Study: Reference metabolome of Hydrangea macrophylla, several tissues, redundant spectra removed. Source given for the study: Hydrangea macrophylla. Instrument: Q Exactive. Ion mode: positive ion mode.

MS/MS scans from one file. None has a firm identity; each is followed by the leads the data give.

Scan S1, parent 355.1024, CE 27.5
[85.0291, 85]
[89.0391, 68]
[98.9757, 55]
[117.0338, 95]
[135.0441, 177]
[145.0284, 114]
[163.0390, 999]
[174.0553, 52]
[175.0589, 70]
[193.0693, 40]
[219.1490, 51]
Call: Likely Chlorogenic Acid, O=C(C=Cc1ccc(O)c(O)c1)OC1CC(O)(C(=O)O)CC(O)C1O (C16H18O9, [M+H]+). Likely class: Cinnamic acids and derivatives.
Structure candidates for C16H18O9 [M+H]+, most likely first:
- 80% Chlorogenic Acid, O=C(C=Cc1ccc(O)c(O)c1)OC1CC(O)(C(=O)O)CC(O)C1O
- 4% Cryptochlorogenic acid, O=C(C=Cc1ccc(O)c(O)c1)OC1C(O)CC(O)(C(=O)O)CC1O
- 16% none of these
Peaks:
- 85.0291: C4H5O2+
- 89.0391: C7H5+
- 117.0338: C8H5O+
- 135.0441: C8H7O2+ (piece *C=Cc1ccc(O)c(O)c1)
- 145.0284: C9H5O2+
- 163.0390: C9H7O3+ caffeoyl acylium

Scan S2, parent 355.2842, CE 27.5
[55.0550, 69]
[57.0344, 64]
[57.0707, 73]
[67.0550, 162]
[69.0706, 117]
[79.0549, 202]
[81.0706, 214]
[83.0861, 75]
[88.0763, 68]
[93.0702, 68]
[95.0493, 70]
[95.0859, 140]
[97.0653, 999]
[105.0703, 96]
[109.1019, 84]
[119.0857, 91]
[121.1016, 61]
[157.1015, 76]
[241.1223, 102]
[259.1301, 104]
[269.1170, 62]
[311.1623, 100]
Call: C21H39O4+; most likely C21H38O4 as [M+H]+. No structure assigned.
Peaks:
- 55.0550: C4H7+
- 57.0344: C3H5O+
- 57.0707: C4H9+
- 67.0550: C5H7+
- 69.0706: C5H9+
- 79.0549: C6H7+
- 81.0706: C6H9+
- 83.0861: C6H11+
- 93.0702: C7H9+
- 95.0493: C6H7O+
- 95.0859: C7H11+
- 97.0653: C6H9O+
- 105.0703: C8H9+
- 109.1019: C8H13+
- 119.0857: C9H11+
- 121.1016: C9H13+
- 157.1015: C12H13+ loss of C9H26O4

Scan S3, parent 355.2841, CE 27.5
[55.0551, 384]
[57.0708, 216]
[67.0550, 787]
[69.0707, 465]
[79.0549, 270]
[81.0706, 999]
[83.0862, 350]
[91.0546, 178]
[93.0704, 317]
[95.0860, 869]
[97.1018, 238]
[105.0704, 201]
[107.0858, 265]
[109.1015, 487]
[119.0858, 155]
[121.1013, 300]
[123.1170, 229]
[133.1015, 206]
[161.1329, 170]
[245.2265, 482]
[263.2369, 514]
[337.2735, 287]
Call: Mass differences fit H2O to 337.2735. By mass alone: 133.1015 C10H13+, 123.1170 C9H15+, 121.1013 C9H13+, 119.0858 C9H11+, 109.1015 C8H13+, 107.0858 C8H11+, 105.0704 C8H9+, 97.1018 C7H13+, 95.0860 C7H11+, 93.0704 C7H9+, 91.0546 C7H7+, 81.0706 C6H9+, 79.0549 C6H7+.
